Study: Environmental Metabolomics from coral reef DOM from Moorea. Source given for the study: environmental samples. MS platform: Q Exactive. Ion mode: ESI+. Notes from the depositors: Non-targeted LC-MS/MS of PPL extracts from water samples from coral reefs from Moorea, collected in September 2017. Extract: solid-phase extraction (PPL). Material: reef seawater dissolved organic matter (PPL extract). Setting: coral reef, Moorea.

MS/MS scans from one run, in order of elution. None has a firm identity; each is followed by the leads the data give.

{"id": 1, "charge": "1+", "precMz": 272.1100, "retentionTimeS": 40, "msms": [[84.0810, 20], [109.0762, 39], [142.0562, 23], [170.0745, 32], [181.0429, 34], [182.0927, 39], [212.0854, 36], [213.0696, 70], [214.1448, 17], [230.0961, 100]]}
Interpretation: Low-mass fragments fit 109.0762 C6H9N2+, 84.0810 C5H10N+. No confident formula. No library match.

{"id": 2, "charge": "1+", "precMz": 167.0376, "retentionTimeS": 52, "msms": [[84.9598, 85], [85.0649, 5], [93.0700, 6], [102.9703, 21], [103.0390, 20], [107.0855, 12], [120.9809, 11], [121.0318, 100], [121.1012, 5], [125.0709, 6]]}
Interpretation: Best ion formula, uncertain: C5H11O4S+. Much of the strong signal is not assigned to this ion.

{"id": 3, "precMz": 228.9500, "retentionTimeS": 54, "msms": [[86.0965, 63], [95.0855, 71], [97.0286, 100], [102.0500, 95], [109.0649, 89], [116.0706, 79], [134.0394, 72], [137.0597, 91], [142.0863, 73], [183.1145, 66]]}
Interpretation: No confident formula. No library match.

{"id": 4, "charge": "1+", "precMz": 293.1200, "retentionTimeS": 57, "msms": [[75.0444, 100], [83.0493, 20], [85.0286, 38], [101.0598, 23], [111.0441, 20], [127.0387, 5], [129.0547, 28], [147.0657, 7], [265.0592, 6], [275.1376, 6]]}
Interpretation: Low-mass fragments fit 129.0547 C6H9O3+, 127.0387 C6H7O3+, 111.0441 C6H7O2+, 101.0598 C5H9O2+, 85.0286 C4H5O2+, 83.0493 C5H7O+, 75.0444 C3H7O2+. No confident formula. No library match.

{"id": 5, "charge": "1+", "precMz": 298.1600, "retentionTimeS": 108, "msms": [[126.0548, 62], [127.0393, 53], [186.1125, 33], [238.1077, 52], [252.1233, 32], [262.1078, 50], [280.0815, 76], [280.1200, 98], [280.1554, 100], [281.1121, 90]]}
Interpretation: Low-mass fragments fit 126.0548 C6H8NO2+. No confident formula. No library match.

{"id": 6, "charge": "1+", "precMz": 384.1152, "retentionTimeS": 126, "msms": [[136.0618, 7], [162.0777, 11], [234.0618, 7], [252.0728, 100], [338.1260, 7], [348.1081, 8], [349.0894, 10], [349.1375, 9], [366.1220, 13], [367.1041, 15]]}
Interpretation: [M+H]+ of C14H17N5O8; best candidate, uncertain: S-N6-succinyladenosine, O=C(O)CC(Nc1ncnc2c1ncn2C1OC(CO)C(O)C1O)C(=O)O. Likely class: Purine nucleosides. Confidence 0.58.
Candidates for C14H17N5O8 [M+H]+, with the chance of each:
- 0.58 S-N6-succinyladenosine, O=C(O)CC(Nc1ncnc2c1ncn2C1OC(CO)C(O)C1O)C(=O)O
- 0.42 not listed
Fragment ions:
- 136.0618 C5H6N5+
- 162.0777 C7H8N5+
- 252.0728 C9H10N5O4+

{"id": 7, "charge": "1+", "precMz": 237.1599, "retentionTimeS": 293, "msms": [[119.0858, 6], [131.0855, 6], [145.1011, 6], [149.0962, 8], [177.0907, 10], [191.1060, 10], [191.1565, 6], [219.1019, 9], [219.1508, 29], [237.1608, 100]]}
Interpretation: Best ion formula, uncertain: C13H21N2O2+. The call may need more than this one scan. Confidence 0.80.
Fragment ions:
- 119.0858 C9H11+
- 131.0855 C10H11+
- 145.1011 C11H13+ (loss of C2H8N2O2)
- 149.0962 C10H13O+ (loss of C3H8N2O)
- 177.0907 C11H13O2+ (loss of C2H8N2)
- 191.1060 C12H15O2+ (loss of CH6N2)
- 237.1608 precursor

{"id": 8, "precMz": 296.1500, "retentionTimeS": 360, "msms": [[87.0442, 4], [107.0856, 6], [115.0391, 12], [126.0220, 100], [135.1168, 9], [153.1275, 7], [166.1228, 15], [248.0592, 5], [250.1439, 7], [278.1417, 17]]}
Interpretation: Low-mass fragments fit 166.1228 C10H16NO+, 153.1275 C10H17O+, 135.1168 C10H15+, 115.0391 C5H7O3+, 107.0856 C8H11+. No confident formula. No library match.

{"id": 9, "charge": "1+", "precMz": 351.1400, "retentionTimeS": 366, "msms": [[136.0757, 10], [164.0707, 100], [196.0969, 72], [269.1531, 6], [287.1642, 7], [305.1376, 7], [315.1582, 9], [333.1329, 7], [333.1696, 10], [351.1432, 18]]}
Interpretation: Probably not a sample metabolite as such: calcium adduct ion, CaC18H28O2Cl+. Confidence 0.51.

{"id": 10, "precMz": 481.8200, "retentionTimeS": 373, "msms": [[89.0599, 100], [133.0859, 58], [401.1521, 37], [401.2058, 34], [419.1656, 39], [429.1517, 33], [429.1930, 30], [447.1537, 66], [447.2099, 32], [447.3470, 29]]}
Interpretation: Low-mass fragments fit 133.0859 C6H13O3+, 89.0599 C4H9O2+. No confident formula. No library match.

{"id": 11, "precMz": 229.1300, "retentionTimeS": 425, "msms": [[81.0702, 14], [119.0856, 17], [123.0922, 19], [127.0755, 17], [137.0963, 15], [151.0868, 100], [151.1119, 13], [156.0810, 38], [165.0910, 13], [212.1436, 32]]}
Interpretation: Low-mass fragments fit 151.1119 C10H15O+, 151.0868 C8H11N2O+, 137.0963 C9H13O+, 123.0922 C7H11N2+, 119.0856 C9H11+, 81.0702 C6H9+. No confident formula. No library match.

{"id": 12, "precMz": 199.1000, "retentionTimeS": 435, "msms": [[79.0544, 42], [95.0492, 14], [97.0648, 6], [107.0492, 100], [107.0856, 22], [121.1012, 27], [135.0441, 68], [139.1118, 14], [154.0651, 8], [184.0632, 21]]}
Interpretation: Low-mass fragments fit 121.1012 C9H13+, 107.0856 C8H11+, 79.0544 C6H7+. No confident formula. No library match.

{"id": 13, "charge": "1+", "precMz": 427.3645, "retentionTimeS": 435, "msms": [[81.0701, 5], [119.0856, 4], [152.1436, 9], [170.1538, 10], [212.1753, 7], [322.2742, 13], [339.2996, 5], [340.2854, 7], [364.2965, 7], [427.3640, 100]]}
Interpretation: Best ion formula, uncertain: C23H47N4O3+. A better scan would help confirm this. Confidence 0.75.
Fragment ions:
- 81.0701 C6H9+
- 119.0856 C9H11+
- 152.1436 C10H18N+
- 170.1538 C10H20NO+
- 212.1753 C11H22N3O+
- 322.2742 C20H36NO2+
- 340.2854 C20H38NO3+ (loss of C3H9N3)
- 364.2965 C21H38N3O2+ (loss of C2H9NO)
- 427.3640 precursor

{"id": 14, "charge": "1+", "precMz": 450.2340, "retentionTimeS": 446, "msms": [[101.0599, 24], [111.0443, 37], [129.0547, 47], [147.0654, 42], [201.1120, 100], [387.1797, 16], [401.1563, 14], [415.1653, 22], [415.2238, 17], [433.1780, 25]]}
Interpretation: Ion C20H36NO10+, likely [M+NH4]+ of C20H32O10; structure open. Likely class: Carboxylic acids and derivatives. A better scan would help confirm this. Confidence 0.89.
Fragment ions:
- 101.0599 C5H9O2+
- 111.0443 C6H7O2+
- 129.0547 C6H9O3+
- 147.0654 C6H11O4+
- 201.1120 C10H17O4+

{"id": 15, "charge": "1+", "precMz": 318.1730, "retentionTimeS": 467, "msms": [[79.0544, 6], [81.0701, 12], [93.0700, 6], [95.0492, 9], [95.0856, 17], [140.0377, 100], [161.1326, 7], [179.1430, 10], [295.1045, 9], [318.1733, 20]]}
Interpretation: Best ion formula, uncertain: C15H28NO4S+. Confidence 0.79.
Fragment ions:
- 79.0544 C6H7+
- 81.0701 C6H9+
- 93.0700 C7H9+
- 95.0492 C6H7O+
- 95.0856 C7H11+
- 140.0377 C3H10NO3S+
- 161.1326 C12H17+
- 179.1430 C12H19O+
- 318.1733 precursor

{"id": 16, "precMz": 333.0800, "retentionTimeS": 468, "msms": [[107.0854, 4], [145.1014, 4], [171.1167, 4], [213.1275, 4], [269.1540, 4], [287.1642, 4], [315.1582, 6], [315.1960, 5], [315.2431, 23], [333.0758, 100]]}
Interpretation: Low-mass fragments fit 171.1167 C13H15+, 145.1014 C11H13+, 107.0854 C8H11+. No confident formula. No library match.

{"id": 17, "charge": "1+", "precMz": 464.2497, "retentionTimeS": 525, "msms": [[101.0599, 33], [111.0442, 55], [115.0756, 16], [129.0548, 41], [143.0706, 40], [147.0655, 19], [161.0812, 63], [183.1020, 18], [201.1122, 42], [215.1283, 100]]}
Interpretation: Ion C21H38NO10+, likely [M+NH4]+ of C21H34O10; structure open. A better scan would help confirm this. Confidence 0.82.
Fragment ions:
- 101.0599 C5H9O2+
- 111.0442 C6H7O2+
- 115.0756 C6H11O2+
- 129.0548 C6H9O3+
- 143.0706 C7H11O3+
- 147.0655 C6H11O4+
- 161.0812 C7H13O4+
- 183.1020 C10H15O3+
- 201.1122 C10H17O4+
- 215.1283 C11H19O4+

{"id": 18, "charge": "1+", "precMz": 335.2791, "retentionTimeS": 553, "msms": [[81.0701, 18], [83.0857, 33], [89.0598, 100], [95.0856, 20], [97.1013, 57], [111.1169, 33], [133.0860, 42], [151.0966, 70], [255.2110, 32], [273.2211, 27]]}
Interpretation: Ion C18H39O5+, likely [M+H]+ of C18H38O5; structure open. Confidence 0.96.
Candidates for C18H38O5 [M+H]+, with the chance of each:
- 0.10 12-[2-[2-(2-hydroxyethoxy)ethoxy]ethoxy]dodecan-1-ol, OCCCCCCCCCCCCOCCOCCOCCO
- 0.08 1-[2-[2-(2-hydroxyethoxy)ethoxy]ethoxy]dodecan-2-ol, CCCCCCCCCCC(O)COCCOCCOCCO
- 0.82 not listed
Fragment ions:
- 81.0701 C6H9+
- 83.0857 C6H11+
- 95.0856 C7H11+
- 97.1013 C7H13+
- 111.1169 C8H15+
- 151.0966 C6H15O4+

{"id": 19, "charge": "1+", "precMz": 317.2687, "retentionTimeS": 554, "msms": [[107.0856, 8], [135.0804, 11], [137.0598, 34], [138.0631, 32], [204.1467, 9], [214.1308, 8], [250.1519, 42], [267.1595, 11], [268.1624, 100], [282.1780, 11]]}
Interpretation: Composition C18H37O4+; not identified further. This ion alone may not settle the call. Much of the strong signal is not assigned to this ion.

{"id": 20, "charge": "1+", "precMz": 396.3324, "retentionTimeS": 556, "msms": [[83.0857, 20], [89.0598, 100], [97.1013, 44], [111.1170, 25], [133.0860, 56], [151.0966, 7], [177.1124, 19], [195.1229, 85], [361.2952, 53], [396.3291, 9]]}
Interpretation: Ion C20H46NO6+, likely [M+NH4]+ of C20H42O6; structure open. Confidence 0.98.
Candidates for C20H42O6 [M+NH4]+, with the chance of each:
- 0.23 CCCCCCCCCCC(O)COCCOCCOCCOCCO
- 0.06 OCCCCCCCCCCCCOCCOCCOCCOCCO
- 0.71 not listed
Fragment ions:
- 83.0857 C6H11+
- 89.0598 C4H9O2+
- 97.1013 C7H13+
- 111.1170 C8H15+
- 133.0860 C6H13O3+
- 151.0966 C6H15O4+
- 177.1124 C8H17O4+
- 195.1229 C8H19O5+
- 361.2952 C20H41O5+ (loss of H2O + NH3)
- 396.3291 precursor

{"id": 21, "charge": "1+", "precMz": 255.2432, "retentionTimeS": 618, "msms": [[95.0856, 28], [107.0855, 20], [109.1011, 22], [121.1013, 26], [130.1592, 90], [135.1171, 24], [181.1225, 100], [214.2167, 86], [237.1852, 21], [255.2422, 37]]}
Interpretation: Best ion formula, uncertain: C15H31N2O+. The call may need more than this one scan. Confidence 0.72.
Fragment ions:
- 95.0856 C7H11+
- 107.0855 C8H11+
- 109.1011 C8H13+
- 121.1013 C9H13+
- 130.1592 C8H20N+
- 135.1171 C10H15+
- 214.2167 C13H28NO+ (loss of C2H3N)
- 255.2422 precursor

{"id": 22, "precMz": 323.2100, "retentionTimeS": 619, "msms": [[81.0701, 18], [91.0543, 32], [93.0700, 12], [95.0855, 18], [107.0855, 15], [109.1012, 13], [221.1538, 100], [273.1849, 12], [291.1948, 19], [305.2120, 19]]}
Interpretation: Low-mass fragments fit 109.1012 C8H13+, 107.0855 C8H11+, 95.0855 C7H11+, 93.0700 C7H9+, 91.0543 C7H7+, 81.0701 C6H9+. No confident formula. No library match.

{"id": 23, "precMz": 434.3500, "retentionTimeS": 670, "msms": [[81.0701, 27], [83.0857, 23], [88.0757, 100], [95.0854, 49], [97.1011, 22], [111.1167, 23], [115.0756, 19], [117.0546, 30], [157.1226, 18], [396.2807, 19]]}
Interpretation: Low-mass fragments fit 157.1226 C9H17O2+, 117.0546 C5H9O3+, 115.0756 C6H11O2+, 111.1167 C8H15+, 97.1011 C7H13+, 95.0854 C7H11+, 88.0757 C4H10NO+, 83.0857 C6H11+, 81.0701 C6H9+. No confident formula. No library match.

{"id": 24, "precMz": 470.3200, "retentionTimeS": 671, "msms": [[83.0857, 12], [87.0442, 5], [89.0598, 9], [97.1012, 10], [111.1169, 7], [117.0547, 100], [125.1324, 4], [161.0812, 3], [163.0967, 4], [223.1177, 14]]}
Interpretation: Low-mass fragments fit 117.0547 C5H9O3+, 111.1169 C8H15+, 97.1012 C7H13+, 89.0598 C4H9O2+, 83.0857 C6H11+. No confident formula. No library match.

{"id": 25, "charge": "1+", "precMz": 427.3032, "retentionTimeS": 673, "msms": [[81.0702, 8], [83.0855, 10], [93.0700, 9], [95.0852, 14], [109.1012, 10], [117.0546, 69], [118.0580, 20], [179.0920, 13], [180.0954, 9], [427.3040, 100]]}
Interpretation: Low-mass fragments fit 117.0546 C5H9O3+, 109.1012 C8H13+, 95.0852 C7H11+, 93.0700 C7H9+, 83.0855 C6H11+, 81.0702 C6H9+. Ranked ion formulas (unconfirmed): C22H44NaO6+ (score 0.09, explains 80%). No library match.

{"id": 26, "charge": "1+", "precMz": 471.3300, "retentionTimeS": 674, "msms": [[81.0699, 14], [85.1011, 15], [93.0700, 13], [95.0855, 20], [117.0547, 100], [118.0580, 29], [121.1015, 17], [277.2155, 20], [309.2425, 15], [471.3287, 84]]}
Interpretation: Ion C24H48NaO7+, likely [M+Na]+ of C24H48O7; structure open. This ion alone may not settle the call. Confidence 0.81.
Fragment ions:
- 81.0699 C6H9+
- 85.1011 C6H13+
- 93.0700 C7H9+
- 95.0855 C7H11+
- 117.0547 C5H9O3+
- 121.1015 C9H13+
- 471.3287 precursor

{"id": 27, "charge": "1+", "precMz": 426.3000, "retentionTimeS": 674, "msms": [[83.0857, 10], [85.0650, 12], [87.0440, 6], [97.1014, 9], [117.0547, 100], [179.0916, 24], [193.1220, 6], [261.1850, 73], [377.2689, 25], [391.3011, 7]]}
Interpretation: Ranked ion formulas (unconfirmed): C27H40NO3+ (score 0.53, explains 81%). Top candidate: [M+H]+ of C27H39NO3. Under C27H40NO3+: assigned ions: 261.1850 C17H25O2+, 193.1220 C12H17O2+, 117.0547 C5H9O3+, 97.1014 C7H13+, 87.0440 C4H7O2+, 85.0650 C5H9O+, 83.0857 C6H11+. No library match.

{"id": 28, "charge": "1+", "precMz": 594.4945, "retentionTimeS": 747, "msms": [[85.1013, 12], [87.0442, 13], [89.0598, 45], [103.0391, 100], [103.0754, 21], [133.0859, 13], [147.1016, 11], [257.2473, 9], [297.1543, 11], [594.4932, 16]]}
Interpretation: Ranked ion formulas (unconfirmed): C32H68NO8+ (score 0.80, explains 92%). Top candidate: [M+NH4]+ of C32H64O8. Under C32H68NO8+: main product ions: 297.1543 C12H25O8+, 257.2473 C16H33O2+, 147.1016 C7H15O3+, 103.0754 C5H11O2+, 103.0391 C4H7O3+, 87.0442 C4H7O2+, 85.1013 C6H13+. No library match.

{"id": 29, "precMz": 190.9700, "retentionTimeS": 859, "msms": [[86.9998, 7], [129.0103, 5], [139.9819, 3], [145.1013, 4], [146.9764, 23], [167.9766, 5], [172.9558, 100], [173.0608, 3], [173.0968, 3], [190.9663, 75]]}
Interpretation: Likely metal adduct ion. Confidence 0.58.
